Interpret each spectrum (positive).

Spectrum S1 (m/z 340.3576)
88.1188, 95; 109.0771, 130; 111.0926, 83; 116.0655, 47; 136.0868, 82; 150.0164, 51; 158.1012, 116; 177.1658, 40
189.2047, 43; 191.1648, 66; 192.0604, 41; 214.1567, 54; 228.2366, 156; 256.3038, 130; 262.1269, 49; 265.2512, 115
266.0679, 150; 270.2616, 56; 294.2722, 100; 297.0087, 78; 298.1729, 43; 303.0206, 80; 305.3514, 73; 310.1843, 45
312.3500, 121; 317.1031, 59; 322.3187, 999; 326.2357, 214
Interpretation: Ion formula probably C22H46NO+. This scan alone may not settle the call. Much of the strong signal is not assigned to this ion. Elutes at 46.7 min.

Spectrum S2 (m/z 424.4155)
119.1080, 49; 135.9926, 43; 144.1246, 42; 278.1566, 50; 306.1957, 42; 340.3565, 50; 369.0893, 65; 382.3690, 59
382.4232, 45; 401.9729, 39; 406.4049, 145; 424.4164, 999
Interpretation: Ion formula probably C27H54NO2+. Elutes at 46.9 min.

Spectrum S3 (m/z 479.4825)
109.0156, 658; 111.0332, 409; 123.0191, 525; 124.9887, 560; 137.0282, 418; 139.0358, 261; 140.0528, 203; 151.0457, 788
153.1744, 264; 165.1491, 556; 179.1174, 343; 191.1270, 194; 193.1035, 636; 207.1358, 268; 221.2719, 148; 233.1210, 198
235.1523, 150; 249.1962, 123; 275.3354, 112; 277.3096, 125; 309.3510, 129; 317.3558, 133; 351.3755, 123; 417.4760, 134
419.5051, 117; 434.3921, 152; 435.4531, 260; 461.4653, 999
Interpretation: Small ions: 123.0191 C5H3N2O2+. No confident formula. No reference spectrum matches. Elutes at 47.4 min.

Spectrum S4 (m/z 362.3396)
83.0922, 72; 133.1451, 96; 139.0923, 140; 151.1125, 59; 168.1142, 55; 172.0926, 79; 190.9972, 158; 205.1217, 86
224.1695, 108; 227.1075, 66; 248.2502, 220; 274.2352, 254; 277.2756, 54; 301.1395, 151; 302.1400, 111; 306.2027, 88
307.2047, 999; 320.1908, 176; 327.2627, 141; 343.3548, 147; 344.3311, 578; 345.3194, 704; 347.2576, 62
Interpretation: Small ions: 151.1125 C10H15O+, 133.1451 C5H17N4+. No confident formula. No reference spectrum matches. Elutes at 48.3 min.

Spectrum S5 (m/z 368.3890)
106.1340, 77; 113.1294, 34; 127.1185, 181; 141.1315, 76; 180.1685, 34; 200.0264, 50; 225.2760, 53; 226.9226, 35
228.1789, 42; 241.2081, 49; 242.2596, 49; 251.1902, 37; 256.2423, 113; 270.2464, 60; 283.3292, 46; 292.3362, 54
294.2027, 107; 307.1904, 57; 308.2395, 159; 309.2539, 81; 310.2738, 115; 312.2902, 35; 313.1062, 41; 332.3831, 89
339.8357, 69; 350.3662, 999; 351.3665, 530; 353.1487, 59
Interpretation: Ion formula probably C24H50NO+. Elutes at 50.1 min.

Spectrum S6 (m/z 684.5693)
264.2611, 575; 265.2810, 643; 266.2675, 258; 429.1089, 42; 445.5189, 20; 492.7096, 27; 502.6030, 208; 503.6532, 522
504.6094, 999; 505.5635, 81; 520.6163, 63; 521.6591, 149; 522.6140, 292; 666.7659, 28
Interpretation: Likely inorganic or metal-containing ion. Elutes at 52.3 min.

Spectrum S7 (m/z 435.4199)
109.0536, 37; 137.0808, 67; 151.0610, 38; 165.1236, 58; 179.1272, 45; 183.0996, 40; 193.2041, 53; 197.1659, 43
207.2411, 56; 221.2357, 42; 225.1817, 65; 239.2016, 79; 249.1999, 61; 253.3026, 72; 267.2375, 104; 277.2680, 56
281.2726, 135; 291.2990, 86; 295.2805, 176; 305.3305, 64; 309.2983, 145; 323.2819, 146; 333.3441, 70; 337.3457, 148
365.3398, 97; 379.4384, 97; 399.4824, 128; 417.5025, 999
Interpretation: The ion is C29H55O2+. This scan alone may not settle the call. Much of the strong signal is not assigned to this ion. Elutes at 52.4 min.

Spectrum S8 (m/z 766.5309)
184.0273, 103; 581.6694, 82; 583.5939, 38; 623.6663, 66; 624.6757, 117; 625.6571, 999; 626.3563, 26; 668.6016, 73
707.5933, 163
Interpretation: Ion formula probably C43H75NO8P+. The selected precursor is its M+2 isotope peak. Elutes at 53.2 min.

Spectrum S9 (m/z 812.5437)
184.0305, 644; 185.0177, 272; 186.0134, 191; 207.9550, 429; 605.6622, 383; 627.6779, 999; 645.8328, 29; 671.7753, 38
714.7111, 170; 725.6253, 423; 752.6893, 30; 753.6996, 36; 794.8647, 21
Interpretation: Ion formula probably C44H79NO10P+. Much of the strong signal is not assigned to this ion. Elutes at 54.7 min.

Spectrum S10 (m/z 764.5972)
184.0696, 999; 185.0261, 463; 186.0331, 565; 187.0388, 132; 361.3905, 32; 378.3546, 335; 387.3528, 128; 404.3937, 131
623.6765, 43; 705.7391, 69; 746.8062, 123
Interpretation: Ion formula probably C45H83NO6P+. Much of the strong signal is not assigned to this ion. Elutes at 57.4 min.

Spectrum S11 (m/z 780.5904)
294.3265, 29; 389.3759, 420; 392.3166, 999 C24H42NO3+; 639.6683, 63; 762.6553, 121
Interpretation: Ion formula probably C45H83NO7P+. Elutes at 60.9 min.

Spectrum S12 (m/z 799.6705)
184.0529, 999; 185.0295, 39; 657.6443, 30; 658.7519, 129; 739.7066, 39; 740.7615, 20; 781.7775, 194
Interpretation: Probably PE-Cer 44:2;O2, C46H91N2O6P, as [M+H]+. This scan alone may not settle the call. Elutes at 62.2 min.

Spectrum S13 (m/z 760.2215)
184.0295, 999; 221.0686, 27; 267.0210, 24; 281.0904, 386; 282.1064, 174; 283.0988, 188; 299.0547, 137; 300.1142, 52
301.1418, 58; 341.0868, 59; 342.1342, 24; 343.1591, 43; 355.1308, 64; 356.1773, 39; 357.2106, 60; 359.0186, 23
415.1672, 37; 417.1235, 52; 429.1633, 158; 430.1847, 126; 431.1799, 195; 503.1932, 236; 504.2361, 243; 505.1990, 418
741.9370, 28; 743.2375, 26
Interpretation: Likely siloxane background ion. This scan alone may not settle the call. Elutes at 63.4 min.

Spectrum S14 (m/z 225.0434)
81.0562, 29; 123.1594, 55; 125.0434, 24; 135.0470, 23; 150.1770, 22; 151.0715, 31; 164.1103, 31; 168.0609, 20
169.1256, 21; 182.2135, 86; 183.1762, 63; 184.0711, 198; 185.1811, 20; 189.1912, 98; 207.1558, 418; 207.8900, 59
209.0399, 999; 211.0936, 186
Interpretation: Likely siloxane background ion. This scan alone may not settle the call. Elutes at 63.9 min.

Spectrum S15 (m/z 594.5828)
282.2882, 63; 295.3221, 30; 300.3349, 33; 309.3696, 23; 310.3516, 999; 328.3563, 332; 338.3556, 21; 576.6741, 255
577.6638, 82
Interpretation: The ion is C38H76NO3+. This scan alone may not settle the call. Much of the strong signal is not assigned to this ion. Elutes at 64.0 min.

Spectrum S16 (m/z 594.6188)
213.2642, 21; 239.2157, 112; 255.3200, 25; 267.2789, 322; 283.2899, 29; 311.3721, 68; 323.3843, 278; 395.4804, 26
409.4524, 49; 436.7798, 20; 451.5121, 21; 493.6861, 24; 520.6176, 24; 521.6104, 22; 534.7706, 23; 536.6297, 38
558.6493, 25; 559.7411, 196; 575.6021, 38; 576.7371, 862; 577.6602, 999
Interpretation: The ion is C39H80NO2+. This scan alone may not settle the call. Much of the strong signal is not assigned to this ion. Elutes at 65.1 min.

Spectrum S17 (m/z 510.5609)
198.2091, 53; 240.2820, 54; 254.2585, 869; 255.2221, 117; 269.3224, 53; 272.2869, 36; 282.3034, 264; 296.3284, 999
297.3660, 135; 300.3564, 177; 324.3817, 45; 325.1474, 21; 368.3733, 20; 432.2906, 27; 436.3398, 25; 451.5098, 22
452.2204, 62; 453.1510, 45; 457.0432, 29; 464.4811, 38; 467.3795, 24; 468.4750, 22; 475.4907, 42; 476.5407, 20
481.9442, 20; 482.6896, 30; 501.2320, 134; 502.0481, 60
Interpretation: The ion is C34H72NO+. This scan alone may not settle the call. Elutes at 67.3 min.

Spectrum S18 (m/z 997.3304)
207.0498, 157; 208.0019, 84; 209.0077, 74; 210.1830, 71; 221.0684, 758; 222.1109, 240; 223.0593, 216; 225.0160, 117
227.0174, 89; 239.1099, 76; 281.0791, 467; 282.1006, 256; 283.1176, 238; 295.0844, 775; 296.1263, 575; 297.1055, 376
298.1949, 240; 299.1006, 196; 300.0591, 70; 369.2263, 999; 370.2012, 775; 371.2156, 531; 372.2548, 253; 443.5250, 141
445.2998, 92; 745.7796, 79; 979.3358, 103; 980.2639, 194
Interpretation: Likely siloxane background ion. This scan alone may not settle the call. Elutes at 68.3 min.

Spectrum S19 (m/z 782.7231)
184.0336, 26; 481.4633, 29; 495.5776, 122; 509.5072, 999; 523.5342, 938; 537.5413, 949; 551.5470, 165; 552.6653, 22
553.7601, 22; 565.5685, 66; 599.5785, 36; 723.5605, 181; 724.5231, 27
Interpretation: The ion is C48H96NO6+. This scan alone may not settle the call. Elutes at 70.1 min.

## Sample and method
Species: Homo sapiens
Instrument: LTQ Orbitrap Velos
Material: primary lung fibroblasts
Method: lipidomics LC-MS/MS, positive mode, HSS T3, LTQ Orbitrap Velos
Time: 12 h
Treatment: mock infection (no virus)
Study: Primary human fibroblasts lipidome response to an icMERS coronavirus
